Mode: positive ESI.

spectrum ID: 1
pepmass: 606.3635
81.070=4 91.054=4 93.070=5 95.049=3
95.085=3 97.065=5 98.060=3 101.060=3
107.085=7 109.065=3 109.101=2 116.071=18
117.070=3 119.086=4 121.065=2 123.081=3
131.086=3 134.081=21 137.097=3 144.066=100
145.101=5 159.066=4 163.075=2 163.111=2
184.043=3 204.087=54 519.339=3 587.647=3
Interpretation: Tentative formulas, best first: C33H52NO9+ (score 0.80, explains 94%). If C33H52NO9+: fragment formulas: 204.087 C8H14NO5+, 145.101 C11H13+, 119.086 C9H11+, 107.085 C8H11+, 97.065 C6H9O+, 93.070 C7H9+, 81.070 C6H9+. Elutes at 10.3 min.

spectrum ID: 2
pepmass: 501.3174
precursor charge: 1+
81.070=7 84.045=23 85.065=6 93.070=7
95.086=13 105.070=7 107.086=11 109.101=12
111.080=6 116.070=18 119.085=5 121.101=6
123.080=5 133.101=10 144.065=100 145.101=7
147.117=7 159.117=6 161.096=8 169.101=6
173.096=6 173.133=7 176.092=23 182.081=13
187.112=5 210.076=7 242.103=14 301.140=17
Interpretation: Likely formula C25H44N2O8 ([M+H]+, ion C25H45N2O8+). Class: Carboxylic acids and derivatives. A better scan would help confirm this. Elutes at 10.3 min.
Peak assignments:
  81.070: C6H9+
  84.045: C4H6NO+
  85.065: C5H9O+
  93.070: C7H9+
  95.086: C7H11+
  105.070: C8H9+
  107.086: C8H11+
  109.101: C8H13+
  111.080: C7H11O+
  116.070: C5H10NO2+
  119.085: C9H11+
  121.101: C9H13+
  123.080: C8H11O+
  133.101: C10H13+
  144.065: C6H10NO3+
  145.101: C11H13+
  147.117: C11H15+
  159.117: C12H15+
  161.096: C11H13O+
  169.101: C13H13+
  173.096: C12H13O+
  173.133: C13H17+
  176.092: C7H14NO4+
  182.081: C9H12NO3+
  187.112: C13H15O+
  210.076: C10H12NO4+
  242.103: C11H16NO5+
  301.140: C13H21N2O6+
Candidates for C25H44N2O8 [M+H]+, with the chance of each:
  CCCCCCCCCCCC(=O)NC(CCC(=O)NC(CCC(=O)OC)C(=O)OC)C(=O)OC (in silico): 0.15
  not listed: 0.85

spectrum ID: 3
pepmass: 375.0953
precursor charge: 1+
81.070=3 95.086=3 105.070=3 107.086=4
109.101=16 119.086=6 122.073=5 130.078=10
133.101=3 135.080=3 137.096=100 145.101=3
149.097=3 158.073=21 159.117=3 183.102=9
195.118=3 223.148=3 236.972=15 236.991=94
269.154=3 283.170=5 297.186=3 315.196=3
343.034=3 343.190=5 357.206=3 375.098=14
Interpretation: Tentative formulas, best first: C20H24BrO2+ (score 0.63, explains 77%). If C20H24BrO2+: main product ions: 283.170 C19H23O2+, 236.991 C11H10BrO+, 137.096 C9H13O+, 119.086 C9H11+, 109.101 C8H13+, 107.086 C8H11+. Elutes at 10.3 min.

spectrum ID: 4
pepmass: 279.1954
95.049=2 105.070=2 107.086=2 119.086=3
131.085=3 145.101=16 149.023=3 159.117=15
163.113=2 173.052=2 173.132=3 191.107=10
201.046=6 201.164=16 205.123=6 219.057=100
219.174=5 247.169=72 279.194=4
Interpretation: Ion formula C17H27O3+; adduct and structure open. Elutes at 10.4 min.
Peak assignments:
  145.101: C11H13+
  159.117: C12H15+
  191.107: C12H15O2+ (C5H12O lost)
  201.164: C15H21+ (C2H6O3 lost)
  205.123: C13H17O2+ (C4H10O lost)
  219.174: C15H23O+ (C2H4O2 lost)
  247.169: C16H23O2+ (CH4O lost)
  279.194: precursor

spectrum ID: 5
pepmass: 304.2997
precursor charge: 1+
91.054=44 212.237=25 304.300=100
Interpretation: Benzododecinium, CCCCCCCCCCCC[N+](C)(C)Cc1ccccc1 or a close isomer (C21H38N, [M]+). Class: Benzene and substituted derivatives. Elutes at 10.4 min.
Peak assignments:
  91.054: C7H7+
  212.237: C14H30N+ (C7H8 lost)
  304.300: precursor
Candidates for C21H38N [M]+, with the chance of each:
  Benzododecinium, CCCCCCCCCCCC[N+](C)(C)Cc1ccccc1: 0.97
  not listed: 0.03

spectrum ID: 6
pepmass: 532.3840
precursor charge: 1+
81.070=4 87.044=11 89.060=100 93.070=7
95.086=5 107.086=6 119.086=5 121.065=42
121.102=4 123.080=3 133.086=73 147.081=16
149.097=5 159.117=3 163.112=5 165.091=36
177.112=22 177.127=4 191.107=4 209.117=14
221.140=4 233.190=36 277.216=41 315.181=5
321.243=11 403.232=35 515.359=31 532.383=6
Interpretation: Likely CC(C)(C)CC(C)(C)c1ccc(OCCOCCOCCOCCOCCOCCOCCO)cc1 (C28H50O8, [M+NH4]+). Class: Benzene and substituted derivatives. Elutes at 10.4 min.
Peak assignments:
  87.044: C4H7O2+
  93.070: C7H9+
  95.086: C7H11+
  107.086: C8H11+
  119.086: C9H11+
  121.065: C8H9O+
  147.081: C10H11O+
  149.097: C10H13O+
  163.112: C11H15O+
  165.091: C10H13O2+
  177.127: C12H17O+
  191.107: C12H15O2+
  209.117: C12H17O3+
  233.190: C16H25O+ (*CCOc1ccc(C(C)(C)CC(C)(C)C)cc1)
  277.216: C18H29O2+ (*CCOCCOc1ccc(C(C)(C)CC(C)(C)C)cc1)
  315.181: C16H27O6+
  403.232: C20H35O8+ (*c1ccc(OCCOCCOCCOCCOCCOCCOCCO)cc1)
  515.359: C28H51O8+ (NH3 lost)
  532.383: precursor
Candidates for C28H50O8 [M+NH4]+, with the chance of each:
  CC(C)(C)CC(C)(C)c1ccc(OCCOCCOCCOCCOCCOCCOCCO)cc1: 0.74
  not listed: 0.26

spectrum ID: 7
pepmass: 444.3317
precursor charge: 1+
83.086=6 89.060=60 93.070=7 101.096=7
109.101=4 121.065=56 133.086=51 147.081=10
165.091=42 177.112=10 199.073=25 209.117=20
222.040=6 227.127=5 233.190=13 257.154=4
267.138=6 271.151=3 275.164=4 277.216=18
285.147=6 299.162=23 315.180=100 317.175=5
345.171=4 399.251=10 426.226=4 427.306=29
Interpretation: [M+NH4]+ of C24H42O6; a weak lead is CC(C)(C)CC(C)(C)c1ccc(OCCOCCOCCOCCOCCO)cc1 or something close to it. Class: Benzene and substituted derivatives. Elutes at 10.5 min.
Peak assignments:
  83.086: C6H11+
  93.070: C7H9+
  101.096: C6H13O+
  121.065: C8H9O+
  147.081: C10H11O+
  165.091: C10H13O2+
  209.117: C12H17O3+
  233.190: C16H25O+
  315.180: C16H27O6+
  427.306: C24H43O6+ (NH3 lost)
Candidates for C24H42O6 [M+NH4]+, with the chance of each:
  CC(C)(C)CC(C)(C)c1ccc(OCCOCCOCCOCCOCCO)cc1: 0.35
  not listed: 0.65

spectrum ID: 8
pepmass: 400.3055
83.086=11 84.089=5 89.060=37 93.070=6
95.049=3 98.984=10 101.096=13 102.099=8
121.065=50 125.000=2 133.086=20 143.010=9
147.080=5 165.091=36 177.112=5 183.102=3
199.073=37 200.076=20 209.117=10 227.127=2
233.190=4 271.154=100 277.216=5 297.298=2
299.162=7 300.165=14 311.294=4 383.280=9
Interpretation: [M+NH4]+ of C22H38O5; a weak lead is Triton X-45(n=4), CC(C)(C)CC(C)(C)c1ccc(OCCOCCOCCOCCO)cc1 or something close to it. Elutes at 10.5 min.
Peak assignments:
  83.086: C6H11+
  93.070: C7H9+
  101.096: C6H13O+
  121.065: C8H9O+
  147.080: C10H11O+
  165.091: C10H13O2+
  209.117: C12H17O3+
  271.154: C14H23O5+
  311.294: C20H39O2+ (C2H3NO3 lost)
  383.280: C22H39O5+ (NH3 lost)
Candidates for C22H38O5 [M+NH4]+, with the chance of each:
  Triton X-45(n=4), CC(C)(C)CC(C)(C)c1ccc(OCCOCCOCCOCCO)cc1: 0.35
  not listed: 0.65

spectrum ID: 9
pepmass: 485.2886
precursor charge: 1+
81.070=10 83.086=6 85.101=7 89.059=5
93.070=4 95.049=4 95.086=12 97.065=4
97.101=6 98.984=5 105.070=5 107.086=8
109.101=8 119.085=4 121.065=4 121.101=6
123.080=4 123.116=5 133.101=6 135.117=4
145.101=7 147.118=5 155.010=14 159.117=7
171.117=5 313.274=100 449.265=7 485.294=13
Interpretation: Tentatively the lipid LPG 16:0 (C22H45O9P, [M+H]+). Elutes at 10.5 min.
Peak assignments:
  81.070: C6H9+
  83.086: C6H11+
  85.101: C6H13+
  89.059: C4H9O2+
  93.070: C7H9+
  95.049: C6H7O+
  95.086: C7H11+
  97.065: C6H9O+
  97.101: C7H13+
  98.984: H4O4P+
  105.070: C8H9+
  107.086: C8H11+
  109.101: C8H13+
  121.065: C8H9O+
  121.101: C9H13+
  123.080: C8H11O+
  123.116: C9H15+
  133.101: C10H13+
  135.117: C10H15+
  145.101: C11H13+
  147.118: C11H15+
  155.010: C3H8O5P+
  159.117: C12H15+
  171.117: C13H15+
  313.274: C19H37O3+
  449.265: C22H42O7P+ (2 H2O lost)

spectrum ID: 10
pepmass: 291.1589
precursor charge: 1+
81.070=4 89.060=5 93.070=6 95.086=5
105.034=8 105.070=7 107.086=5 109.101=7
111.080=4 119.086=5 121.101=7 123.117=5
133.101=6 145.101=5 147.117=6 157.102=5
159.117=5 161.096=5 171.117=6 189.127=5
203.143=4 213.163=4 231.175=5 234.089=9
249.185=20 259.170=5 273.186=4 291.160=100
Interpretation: Likely formula C17H22O4 ([M+H]+, ion C17H23O4+). Elutes at 10.6 min.
Peak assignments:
  81.070: C6H9+
  93.070: C7H9+
  95.086: C7H11+
  105.034: C7H5O+
  105.070: C8H9+
  107.086: C8H11+
  109.101: C8H13+
  111.080: C7H11O+
  119.086: C9H11+
  121.101: C9H13+
  123.117: C9H15+
  133.101: C10H13+
  145.101: C11H13+
  147.117: C11H15+
  157.102: C12H13+
  159.117: C12H15+
  161.096: C11H13O+
  171.117: C13H15+
  189.127: C13H17O+
  203.143: C14H19O+ (C3H4O3 lost)
  213.163: C16H21+ (CH2O4 lost)
  234.089: C13H14O4+•
  291.160: precursor

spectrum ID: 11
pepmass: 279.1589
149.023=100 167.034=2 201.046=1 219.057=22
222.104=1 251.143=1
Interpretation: [M+H]+ of C16H22O4; probably Dibutyl phthalate, CCCCOC(=O)c1ccccc1C(=O)OCCCC or a near isomer. Class: Benzene and substituted derivatives. Elutes at 10.6 min.
Peak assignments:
  149.023: C8H5O3+
Candidates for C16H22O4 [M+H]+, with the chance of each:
  Dibutyl phthalate, CCCCOC(=O)c1ccccc1C(=O)OCCCC: 0.81
  Diisobutyl phthalate, CC(C)COC(=O)c1ccccc1C(=O)OCC(C)C: 0.06
  not listed: 0.13

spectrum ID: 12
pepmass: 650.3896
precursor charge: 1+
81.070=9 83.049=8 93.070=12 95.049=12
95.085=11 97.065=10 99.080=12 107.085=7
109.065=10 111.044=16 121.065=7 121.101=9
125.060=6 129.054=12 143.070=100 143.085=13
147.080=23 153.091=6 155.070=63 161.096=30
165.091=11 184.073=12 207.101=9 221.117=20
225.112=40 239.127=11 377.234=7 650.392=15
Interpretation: Tentative composition C35H56NO10+. Elutes at 10.6 min.
Peak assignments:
  81.070: C6H9+
  83.049: C5H7O+
  93.070: C7H9+
  95.049: C6H7O+
  95.085: C7H11+
  97.065: C6H9O+
  99.080: C6H11O+
  107.085: C8H11+
  109.065: C7H9O+
  111.044: C6H7O2+
  121.065: C8H9O+
  121.101: C9H13+
  125.060: C7H9O2+
  129.054: C6H9O3+
  143.070: C7H11O3+
  143.085: C11H11+
  147.080: C10H11O+
  153.091: C9H13O2+
  155.070: C8H11O3+
  161.096: C11H13O+
  165.091: C10H13O2+
  184.073: C9H12O4+•
  207.101: C12H15O3+
  221.117: C13H17O3+
  225.112: C12H17O4+
  239.127: C13H19O4+
  650.392: precursor

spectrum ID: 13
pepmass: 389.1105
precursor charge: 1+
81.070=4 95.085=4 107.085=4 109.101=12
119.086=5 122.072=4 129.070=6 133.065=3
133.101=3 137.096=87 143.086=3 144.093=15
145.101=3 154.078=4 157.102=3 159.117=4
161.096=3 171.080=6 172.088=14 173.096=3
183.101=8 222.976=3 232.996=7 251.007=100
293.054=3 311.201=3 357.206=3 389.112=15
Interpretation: Tentative formulas, best first: C13H25O11S+ (score 0.66, explains 94%). The first would be C13H24O11S as [M+H]+. If C13H25O11S+: main product ions: 251.007 C4H11O10S+, 232.996 C4H9O9S+, 183.101 C10H15O3+, 171.080 C12H11O+, 137.096 C9H13O+, 129.070 C10H9+, 119.086 C9H11+, 109.101 C8H13+, 95.085 C7H11+. Elutes at 10.6 min.

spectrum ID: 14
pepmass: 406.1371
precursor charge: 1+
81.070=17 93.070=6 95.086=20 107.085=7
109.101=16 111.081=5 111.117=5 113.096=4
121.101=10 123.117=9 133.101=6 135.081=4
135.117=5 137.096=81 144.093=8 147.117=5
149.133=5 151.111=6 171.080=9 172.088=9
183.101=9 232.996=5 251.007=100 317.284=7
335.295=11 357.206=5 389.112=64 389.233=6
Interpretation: Likely siloxane background ion. A better scan would help confirm this. Elutes at 10.6 min.

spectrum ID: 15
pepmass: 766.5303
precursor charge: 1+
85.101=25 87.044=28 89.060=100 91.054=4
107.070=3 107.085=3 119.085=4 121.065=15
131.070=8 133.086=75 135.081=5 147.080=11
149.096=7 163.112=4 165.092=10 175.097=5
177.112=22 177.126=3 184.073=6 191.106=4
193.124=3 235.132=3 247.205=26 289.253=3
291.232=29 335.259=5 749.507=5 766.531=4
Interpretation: [M+NH4]+ of C39H72O13; a weak lead is CCCCCCCCCc1ccc(OCCOCCOCCOCCOCCOCCOCCOCCOCCOCCOCCOCCO)cc1 or something close to it. Elutes at 10.6 min.
Peak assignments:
  85.101: C6H13+
  87.044: C4H7O2+
  89.060: C4H9O2+
  119.085: C9H11+
  121.065: C8H9O+
  131.070: C6H11O3+
  133.086: C6H13O3+
  135.081: C9H11O+
  147.080: C10H11O+
  149.096: C10H13O+
  163.112: C11H15O+
  165.092: C10H13O2+
  175.097: C8H15O4+
  177.112: C8H17O4+
  191.106: C12H15O2+
  247.205: C17H27O+
  291.232: C19H31O2+
  335.259: C21H35O3+
  749.507: C39H73O13+ (NH3 lost)
  766.531: precursor
Candidates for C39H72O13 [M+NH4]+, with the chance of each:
  CCCCCCCCCc1ccc(OCCOCCOCCOCCOCCOCCOCCOCCOCCOCCOCCOCCO)cc1: 0.33
  CCCCCCC(C)(C)c1ccc(OCCOCCOCCOCCOCCOCCOCCOCCOCCOCCOCCOCCO)cc1: 0.04
  not listed: 0.63

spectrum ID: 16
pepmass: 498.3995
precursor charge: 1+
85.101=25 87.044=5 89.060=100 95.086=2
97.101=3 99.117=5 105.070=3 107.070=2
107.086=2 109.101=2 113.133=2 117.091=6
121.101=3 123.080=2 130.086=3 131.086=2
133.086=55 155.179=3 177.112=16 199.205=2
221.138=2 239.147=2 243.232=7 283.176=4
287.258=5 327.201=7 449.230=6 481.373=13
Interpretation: [M+NH4]+ of C25H52O8; a weak lead is CCCCCCCCCCCOCCOCCOCCOCCOCCOCCOCCO or something close to it. Class: Organooxygen compounds. Elutes at 10.6 min.
Peak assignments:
  85.101: C6H13+
  87.044: C4H7O2+
  89.060: C4H9O2+
  99.117: C7H15+
  117.091: C6H13O2+
  133.086: C6H13O3+
  177.112: C8H17O4+
  243.232: C15H31O2+
  283.176: C12H27O7+
  327.201: C14H31O8+
  481.373: C25H53O8+ (NH3 lost)
Candidates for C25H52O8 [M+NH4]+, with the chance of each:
  CCCCCCCCCCCOCCOCCOCCOCCOCCOCCOCCO: 0.54
  not listed: 0.46

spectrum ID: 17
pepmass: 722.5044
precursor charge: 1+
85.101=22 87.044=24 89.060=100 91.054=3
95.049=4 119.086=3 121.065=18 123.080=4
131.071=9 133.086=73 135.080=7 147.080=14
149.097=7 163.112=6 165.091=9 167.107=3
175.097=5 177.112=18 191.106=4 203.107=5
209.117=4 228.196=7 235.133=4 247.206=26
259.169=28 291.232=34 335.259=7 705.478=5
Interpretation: [M+NH4]+ of C37H68O12; a weak lead is CCCCCCCCCc1ccc(OCCOCCOCCOCCOCCOCCOCCOCCOCCOCCOCCO)cc1 or something close to it. Class: Phenol ethers. Elutes at 10.6 min.
Peak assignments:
  85.101: C6H13+
  87.044: C4H7O2+
  89.060: C4H9O2+
  121.065: C8H9O+
  123.080: C8H11O+
  131.071: C6H11O3+
  133.086: C6H13O3+
  135.080: C9H11O+
  147.080: C10H11O+
  149.097: C10H13O+
  163.112: C11H15O+
  165.091: C10H13O2+
  175.097: C8H15O4+
  177.112: C8H17O4+
  203.107: C13H15O2+
  209.117: C12H17O3+
  228.196: C13H26NO2+
  247.206: C17H27O+
  259.169: C17H23O2+
  291.232: C19H31O2+
  335.259: C21H35O3+
  705.478: C37H69O12+ (NH3 lost)
Candidates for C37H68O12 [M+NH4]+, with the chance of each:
  CCCCCCCCCc1ccc(OCCOCCOCCOCCOCCOCCOCCOCCOCCOCCOCCO)cc1: 0.34
  CCCCCCC(C)(C)c1ccc(OCCOCCOCCOCCOCCOCCOCCOCCOCCOCCOCCO)cc1: 0.09
  CCC(C)CCC(CC)c1ccc(OCCOCCOCCOCCOCCOCCOCCOCCOCCOCCOCCO)cc1: 0.04
  not listed: 0.53

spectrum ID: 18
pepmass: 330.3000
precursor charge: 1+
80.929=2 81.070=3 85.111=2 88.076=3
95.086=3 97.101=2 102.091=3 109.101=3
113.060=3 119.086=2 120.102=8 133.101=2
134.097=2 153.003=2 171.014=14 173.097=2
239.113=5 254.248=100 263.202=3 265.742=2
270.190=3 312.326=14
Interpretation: Likely formula C19H39NO3 ([M+H]+, ion C19H40NO3+). Class: Fatty Acyls. Elutes at 10.7 min.
Peak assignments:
  120.102: C5H14NO2+
  254.248: C16H32NO+ (C3H8O2 lost)
Candidates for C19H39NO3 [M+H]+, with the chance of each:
  CCCCCCCCCCCCCC(=O)NCCOCCOC (in silico): 0.11
  not listed: 0.89

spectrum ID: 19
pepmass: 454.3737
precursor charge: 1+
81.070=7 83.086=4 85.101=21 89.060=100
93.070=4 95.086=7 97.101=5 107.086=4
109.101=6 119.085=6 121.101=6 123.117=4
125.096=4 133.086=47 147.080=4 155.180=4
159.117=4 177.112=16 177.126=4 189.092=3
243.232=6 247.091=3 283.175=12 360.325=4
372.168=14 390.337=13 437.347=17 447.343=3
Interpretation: [M+NH4]+ of C23H48O7; a weak lead is CCCCCCCCCCCOCCOCCOCCOCCOCCOCCO or something close to it. Class: Organooxygen compounds. Elutes at 10.7 min.
Peak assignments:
  81.070: C6H9+
  85.101: C6H13+
  89.060: C4H9O2+
  95.086: C7H11+
  97.101: C7H13+
  107.086: C8H11+
  109.101: C8H13+
  119.085: C9H11+
  121.101: C9H13+
  133.086: C6H13O3+
  155.180: C11H23+
  177.112: C8H17O4+
  243.232: C15H31O2+
  283.175: C12H27O7+
  437.347: C23H49O7+ (NH3 lost)
Candidates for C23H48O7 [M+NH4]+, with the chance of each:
  CCCCCCCCCCCOCCOCCOCCOCCOCCOCCO: 0.62
  not listed: 0.38

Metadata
Source given for the study: environmental samples
Instrument: Q Exactive
Study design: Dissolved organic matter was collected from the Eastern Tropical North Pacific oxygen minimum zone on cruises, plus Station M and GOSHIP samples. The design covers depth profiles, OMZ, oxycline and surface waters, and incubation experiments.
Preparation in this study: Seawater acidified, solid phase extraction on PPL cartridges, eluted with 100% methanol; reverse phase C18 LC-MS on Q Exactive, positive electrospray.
Run details: material: dissolved organic matter from seawater (PPL extract); extract: solid phase extraction (PPL), methanol; method: C18 reverse phase, Q Exactive, positive ESI
Project: Lab ETNP 2017 and 2018
MassIVE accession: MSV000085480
